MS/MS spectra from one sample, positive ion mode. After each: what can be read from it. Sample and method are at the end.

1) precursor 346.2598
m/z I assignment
109.1009 48 C8H13+
142.1221 69 C8H16NO+
155.1072 141 C9H15O2+ (C9H21NO3 lost)
160.1338 85 C8H18NO2+ (C10H18O3 lost)
163.0740 44
173.1167 87 C9H17O3+ (C9H19NO2 lost)
196.1342 42
211.1302 75
232.1533 84 C11H22NO4+ (C7H14O lost)
346.2587 999 precursor
Interpretation: Ion C18H36NO5+, likely [M+H]+ of C18H35NO5; structure open. (p = 0.84). Observed at 205 s.

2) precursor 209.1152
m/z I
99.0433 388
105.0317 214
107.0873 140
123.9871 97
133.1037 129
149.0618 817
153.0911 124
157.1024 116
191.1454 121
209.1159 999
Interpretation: Tentative composition C10H18NaO3+. A better scan would help confirm this. Observed at 205 s.

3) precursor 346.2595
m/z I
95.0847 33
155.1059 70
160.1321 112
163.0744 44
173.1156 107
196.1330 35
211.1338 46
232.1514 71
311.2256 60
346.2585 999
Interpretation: Tentative composition C18H36NO5+. A better scan would help confirm this. Observed at 207 s.

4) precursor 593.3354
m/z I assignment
89.0604 162
166.0888 134
343.1642 143 C19H23N2O4+
345.1801 427 C19H25N2O4+
346.1876 149 C19H26N2O4+•
468.2502 408
469.2523 142
470.2635 134 C26H36N3O5+ (C7H9NO lost)
591.3181 132
593.3329 999 precursor
Interpretation: Ion C33H45N4O6+, likely [M+H]+ of C33H44N4O6; structure open. Likely class: Tetrapyrroles and derivatives. A better scan would help confirm this. (p = 0.82). Observed at 207 s.
Chance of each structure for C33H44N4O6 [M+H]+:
0.10 CCC1=C(C)C(=O)NC1CC1=NC(=Cc2[nH]c(CC3NC(=O)C(CC)C3C)c(C)c2CCC(=O)O)C(CCC(=O)O)=C1C (in silico)
0.03 CCC=C(C)C(Cc1[nH]c(C=C2N=C(CC3NC(=O)C(C)=C3CC)C(C)=C2CCC(=O)O)c(CCC(=O)O)c1C)NC=O
0.87 not listed

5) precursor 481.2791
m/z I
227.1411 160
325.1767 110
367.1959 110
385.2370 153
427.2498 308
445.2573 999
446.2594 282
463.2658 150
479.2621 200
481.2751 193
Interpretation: Tentative composition C26H41O8+. A better scan would help confirm this. Observed at 207 s.

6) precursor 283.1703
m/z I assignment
105.0351 66
107.0481 999 C7H7O+ (C12H16O lost)
108.0527 166
147.0771 86
189.1304 300
198.1460 117
208.1355 81
267.1598 90
281.2181 130
283.1698 457 precursor
Interpretation: Tentative composition C19H23O2+. A better scan would help confirm this. (p = 0.79). Observed at 208 s.

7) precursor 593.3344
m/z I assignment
107.0474 119 C5H5N3+•
173.0617 144
283.1701 121 C19H23O2+
307.1694 386 C21H23O2+
343.1658 393 C19H23N2O4+
344.1752 478 C22H22N3O+
345.1794 375 C19H25N2O4+
468.2500 196
591.3171 226
593.3309 999 precursor
Interpretation: Tentative composition C33H45N4O6+. A better scan would help confirm this. (p = 0.70). Observed at 208 s.
Chance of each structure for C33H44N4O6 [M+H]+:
0.29 Urobilinogen, CCC1=C(C)C(Cc2[nH]c(Cc3[nH]c(CC4NC(=O)C(C)=C4CC)c(C)c3CCC(=O)O)c(CCC(=O)O)c2C)NC1=O
0.71 not listed

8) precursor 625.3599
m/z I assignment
211.1219 110 C14H15N2+
285.1609 122
343.1661 183 C19H23N2O4+
344.1731 330 C19H24N2O4+•
468.2495 644 C26H34N3O5+ (C8H15NO2 lost)
469.2513 312
593.3334 701 C33H45N4O6+ (CH4O lost)
594.3377 404
622.0291 149
625.3581 999 precursor
Interpretation: Ion C34H49N4O7+, likely [M+H]+ of C34H48N4O7; structure open. Likely class: Tetrapyrroles and derivatives. (p = 0.90). Observed at 208 s.

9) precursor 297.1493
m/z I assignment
83.0844 228
107.0484 92 C7H7O+ (C12H14O2 lost)
126.0905 256
129.0707 100 C10H9+ (C9H12O3 lost)
133.0649 128 C9H9O+ (C10H12O2 lost)
135.0432 179 C8H7O2+ (C11H14O lost)
137.0592 255 C8H9O2+ (C11H12O lost)
225.0907 302 C15H13O2+ (C4H8O lost)
279.1367 210 C19H19O2+ (H2O lost)
297.1492 999 precursor
Interpretation: Tentative composition C19H21O3+. (p = 0.80). Observed at 209 s.

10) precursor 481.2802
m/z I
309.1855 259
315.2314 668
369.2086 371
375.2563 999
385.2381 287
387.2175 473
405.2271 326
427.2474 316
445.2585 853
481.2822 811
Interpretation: Mass differences fit 2 H2O to 445.2585, 3 H2O to 427.2474. Candidate ion formulas, none certain: C27H37N4O4+ (score 0.13, explains 88%). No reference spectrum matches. Observed at 210 s.

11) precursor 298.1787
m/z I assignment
83.0845 425 C6H11+
84.0890 109
107.0485 108 C7H7O+ (C10H18NNaO lost)
126.0908 999 C7H12NO+ (C10H13NaO lost)
137.0603 107 C8H9O2+ (C9H16NNa lost)
166.0858 147 C9H12NO2+ (C8H13Na lost)
225.0895 201
268.1690 104
279.1364 151
298.1791 701 precursor
Interpretation: Tentative composition C17H25NNaO2+. A better scan would help confirm this. (p = 0.72). Observed at 210 s.
Chance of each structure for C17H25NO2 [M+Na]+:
0.13 Menthyl anthranilate, CC1CCC(C(C)C)C(OC(=O)c2ccccc2N)C1
0.87 not listed

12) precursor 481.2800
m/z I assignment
315.2310 793 C21H31O2+ (C5H10O6 lost)
327.1944 376
357.2459 291
369.2062 314 C23H29O4+ (C3H12O4 lost)
375.2526 999 C23H35O4+ (C3H6O4 lost)
385.2377 288 C24H33O4+ (C2H8O4 lost)
387.2184 348
403.2452 294
445.2561 592 C26H37O6+ (2 H2O lost)
481.2800 657 precursor
Interpretation: Ion C26H41O8+, likely [M+H]+ of C26H40O8; structure open. (p = 0.79). Observed at 211 s.

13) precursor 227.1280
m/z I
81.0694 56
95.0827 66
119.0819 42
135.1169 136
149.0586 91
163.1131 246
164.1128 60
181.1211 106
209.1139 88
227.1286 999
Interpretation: Composition C12H19O4+; not identified further. A better scan would help confirm this. Observed at 212 s.

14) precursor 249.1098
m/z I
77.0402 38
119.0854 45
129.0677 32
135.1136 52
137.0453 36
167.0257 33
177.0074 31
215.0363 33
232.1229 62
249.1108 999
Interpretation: Tentative composition C12H18NaO4+. Observed at 213 s.

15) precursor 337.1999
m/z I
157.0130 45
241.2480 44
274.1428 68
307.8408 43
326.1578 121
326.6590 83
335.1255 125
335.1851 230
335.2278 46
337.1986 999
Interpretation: Tentative composition C15H25N6O3+. A better scan would help confirm this. Observed at 213 s.

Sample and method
Species: Homo sapiens
Instrument: maXis
Run details: material: feces
Title: Danone fermentation study
